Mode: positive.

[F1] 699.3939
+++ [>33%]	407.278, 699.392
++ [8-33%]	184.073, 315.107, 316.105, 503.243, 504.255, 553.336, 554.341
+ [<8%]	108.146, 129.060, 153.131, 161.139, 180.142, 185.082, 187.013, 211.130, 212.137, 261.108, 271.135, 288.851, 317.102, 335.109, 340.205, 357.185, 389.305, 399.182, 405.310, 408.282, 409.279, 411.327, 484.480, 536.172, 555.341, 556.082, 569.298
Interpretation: Losses from the precursor: C6H10O4 to 553.336. Fragments with one fitting formula: 161.139 C6H17N4O+. RT 7.3 min.

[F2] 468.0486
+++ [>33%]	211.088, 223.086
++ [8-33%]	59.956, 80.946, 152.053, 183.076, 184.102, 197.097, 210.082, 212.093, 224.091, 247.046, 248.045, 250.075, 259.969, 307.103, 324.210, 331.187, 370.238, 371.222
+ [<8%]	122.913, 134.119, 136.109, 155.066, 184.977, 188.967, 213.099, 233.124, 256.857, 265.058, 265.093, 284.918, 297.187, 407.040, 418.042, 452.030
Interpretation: Tentative composition C23H16Cl2N3O4+. A better scan would help confirm this. RT 4.9 min.

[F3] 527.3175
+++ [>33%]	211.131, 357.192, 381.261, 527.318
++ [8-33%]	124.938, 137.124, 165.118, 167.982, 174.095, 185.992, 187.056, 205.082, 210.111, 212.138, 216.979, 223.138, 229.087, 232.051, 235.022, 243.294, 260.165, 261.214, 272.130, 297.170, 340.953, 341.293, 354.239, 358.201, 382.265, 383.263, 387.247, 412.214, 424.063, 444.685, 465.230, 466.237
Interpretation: [M+Na]+ of C26H48O9; a weak lead is Rha-C10-C10, CCCCCCCC(CC(=O)O)OC(=O)CC(CCCCCCC)OC1OC(C)C(O)C(O)C1O or something close to it. RT 7.4 min.

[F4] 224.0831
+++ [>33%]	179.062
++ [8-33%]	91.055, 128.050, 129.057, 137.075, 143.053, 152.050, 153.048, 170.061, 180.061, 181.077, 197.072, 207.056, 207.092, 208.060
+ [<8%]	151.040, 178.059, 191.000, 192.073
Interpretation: The ion is C13H10N3O+. A better scan would help confirm this. Much of the strong signal is not assigned to this ion. RT 4.3 min.

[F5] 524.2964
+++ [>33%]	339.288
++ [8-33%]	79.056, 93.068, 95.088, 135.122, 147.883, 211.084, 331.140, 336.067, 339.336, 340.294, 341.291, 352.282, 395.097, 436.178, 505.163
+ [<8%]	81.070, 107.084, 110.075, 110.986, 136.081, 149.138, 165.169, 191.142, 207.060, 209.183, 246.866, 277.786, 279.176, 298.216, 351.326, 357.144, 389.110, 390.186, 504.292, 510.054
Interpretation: Tentative composition C24H47NO9P+. (p = 0.58). RT 6.6 min.
Annotated peaks: 81.070: C6H9+; 191.142: C13H19O+; 279.176: C20H23O+; 298.216: C13H33NO4P+; 339.288: C21H39O3+; 351.326: C23H43O2+; 352.282: C21H38NO3+; 390.186: C14H33NO9P+

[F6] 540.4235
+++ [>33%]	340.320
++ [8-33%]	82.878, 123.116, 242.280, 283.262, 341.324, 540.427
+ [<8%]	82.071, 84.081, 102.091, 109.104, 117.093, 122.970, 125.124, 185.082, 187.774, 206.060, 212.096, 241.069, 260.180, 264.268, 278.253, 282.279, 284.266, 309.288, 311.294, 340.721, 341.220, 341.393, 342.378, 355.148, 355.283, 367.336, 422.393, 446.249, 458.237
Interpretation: Tentative composition C31H58NO6+. A better scan would help confirm this. (p = 0.88). RT 7.9 min.
Annotated peaks: 84.081: C5H10N+; 102.091: C5H12NO+; 123.116: C9H15+; 185.082: C9H13O4+; 241.069: C11H13O6+; 264.268: C18H34N+; 282.279: C18H36NO+; 283.262: C18H35O2+; 311.294: C20H39O2+; 340.320: C21H42NO2+; 355.283: C21H39O4+; 540.427: C31H58NO6+ (precursor)

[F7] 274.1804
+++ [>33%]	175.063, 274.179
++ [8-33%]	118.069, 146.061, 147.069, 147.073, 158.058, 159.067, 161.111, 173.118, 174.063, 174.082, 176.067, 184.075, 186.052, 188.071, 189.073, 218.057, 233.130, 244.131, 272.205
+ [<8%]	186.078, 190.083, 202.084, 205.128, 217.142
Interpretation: Ion C17H24NO2+, likely [M+H]+ of C17H23NO2; structure open. RT 7.0 min.

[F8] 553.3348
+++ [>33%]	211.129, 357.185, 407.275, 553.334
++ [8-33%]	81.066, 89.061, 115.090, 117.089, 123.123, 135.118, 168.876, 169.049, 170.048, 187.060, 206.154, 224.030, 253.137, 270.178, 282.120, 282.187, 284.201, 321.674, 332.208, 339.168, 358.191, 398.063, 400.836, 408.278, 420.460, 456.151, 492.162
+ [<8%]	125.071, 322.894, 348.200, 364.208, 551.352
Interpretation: The ion is C28H50NaO9+. A better scan would help confirm this. RT 7.8 min.

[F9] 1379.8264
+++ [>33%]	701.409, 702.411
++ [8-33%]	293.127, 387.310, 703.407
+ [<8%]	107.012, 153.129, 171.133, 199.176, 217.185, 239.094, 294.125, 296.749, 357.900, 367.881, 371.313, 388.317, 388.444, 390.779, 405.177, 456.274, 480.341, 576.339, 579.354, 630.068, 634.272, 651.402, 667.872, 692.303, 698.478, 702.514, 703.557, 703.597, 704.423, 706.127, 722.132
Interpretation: The ion is C68H124NaO26+. Another ion of the same compound would help confirm this. Much of the strong signal is not assigned to this ion. RT 7.6 min.

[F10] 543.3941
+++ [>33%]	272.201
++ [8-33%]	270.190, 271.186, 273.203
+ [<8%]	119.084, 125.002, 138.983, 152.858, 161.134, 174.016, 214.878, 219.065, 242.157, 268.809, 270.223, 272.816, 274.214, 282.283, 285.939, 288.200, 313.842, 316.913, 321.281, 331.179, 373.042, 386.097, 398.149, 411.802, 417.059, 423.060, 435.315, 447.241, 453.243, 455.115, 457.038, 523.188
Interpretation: Tentative composition C36H51N2O2+. A better scan would help confirm this. (p = 0.81). RT 6.3 min.
Annotated peaks: 119.084: C9H11+; 270.223: C19H28N+; 272.201: C18H26NO+; 321.281: C21H37O2+; 331.179: C22H23N2O+

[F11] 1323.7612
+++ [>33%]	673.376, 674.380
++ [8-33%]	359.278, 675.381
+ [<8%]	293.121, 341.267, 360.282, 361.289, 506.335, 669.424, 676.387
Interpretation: Tentative composition C64H116NaO26+. Another ion of the same compound would help confirm this. Much of the strong signal is not assigned to this ion. RT 6.9 min.

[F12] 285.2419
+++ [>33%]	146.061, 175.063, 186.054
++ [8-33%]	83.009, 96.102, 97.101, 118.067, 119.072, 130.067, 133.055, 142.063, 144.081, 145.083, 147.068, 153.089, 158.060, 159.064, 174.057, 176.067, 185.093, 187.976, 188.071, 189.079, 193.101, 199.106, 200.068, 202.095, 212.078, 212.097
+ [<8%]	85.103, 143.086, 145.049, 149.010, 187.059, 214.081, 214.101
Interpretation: Fragments with one fitting formula: 97.101 C7H13+. RT 7.5 min.

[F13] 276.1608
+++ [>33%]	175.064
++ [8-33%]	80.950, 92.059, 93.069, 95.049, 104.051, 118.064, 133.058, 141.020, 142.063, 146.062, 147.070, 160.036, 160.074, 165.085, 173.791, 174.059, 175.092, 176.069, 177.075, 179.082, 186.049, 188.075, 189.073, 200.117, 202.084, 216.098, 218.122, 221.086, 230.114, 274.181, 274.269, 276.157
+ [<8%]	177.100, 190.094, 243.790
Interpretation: Tentative composition C16H22NO3+. Much of the strong signal is not assigned to this ion. RT 7.3 min.

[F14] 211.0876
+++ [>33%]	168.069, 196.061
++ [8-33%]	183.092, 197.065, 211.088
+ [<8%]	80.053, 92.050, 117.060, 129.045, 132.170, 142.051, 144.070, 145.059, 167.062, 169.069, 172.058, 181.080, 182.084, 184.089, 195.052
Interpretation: Losses from the precursor: CO to 183.092. Fragments with one fitting formula: 92.050 C6H6N+. RT 0.8 min.

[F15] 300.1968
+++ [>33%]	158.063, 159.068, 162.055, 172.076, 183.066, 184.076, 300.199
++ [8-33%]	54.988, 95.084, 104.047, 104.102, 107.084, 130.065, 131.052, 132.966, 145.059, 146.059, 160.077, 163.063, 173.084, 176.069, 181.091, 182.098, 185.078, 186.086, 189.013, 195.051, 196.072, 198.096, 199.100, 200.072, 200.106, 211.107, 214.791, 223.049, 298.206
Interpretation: Tentative formulas, best first: C19H26NO2+ (score 0.94, explains 53%). Top candidate: [M+H]+ of C19H25NO2. If C19H26NO2+: fragment formulas: 200.106 C13H14NO+, 200.072 C12H10NO2+, 184.076 C12H10NO+, 182.098 C13H12N+, 172.076 C11H10NO+, 162.055 C9H8NO2+, 160.077 C10H10NO+, 146.059 C9H8NO+, 130.065 C9H8N+. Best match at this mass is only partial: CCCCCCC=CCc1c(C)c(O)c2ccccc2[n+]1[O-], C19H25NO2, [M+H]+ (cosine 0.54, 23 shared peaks). RT 6.2 min.

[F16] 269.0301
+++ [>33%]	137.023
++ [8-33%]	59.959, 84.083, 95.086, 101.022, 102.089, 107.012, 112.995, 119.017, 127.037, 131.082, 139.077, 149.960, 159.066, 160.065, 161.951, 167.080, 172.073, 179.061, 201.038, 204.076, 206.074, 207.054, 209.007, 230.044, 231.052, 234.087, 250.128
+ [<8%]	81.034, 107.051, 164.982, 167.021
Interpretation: No annotation. RT 4.8 min.

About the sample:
Source given for the study: Homo sapiens
MS platform: maXis
Preparation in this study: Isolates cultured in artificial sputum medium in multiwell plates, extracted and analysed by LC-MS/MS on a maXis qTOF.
Study design: Cystic fibrosis bacterial and fungal isolates were grown in artificial sputum medium in plate format and profiled by LC-MS/MS. The design is a collection of isolates with blanks and mixed-culture controls, not a designed comparison.
Medium: artificial sputum medium
Material: culture
Dataset: CF Strains ASM Media
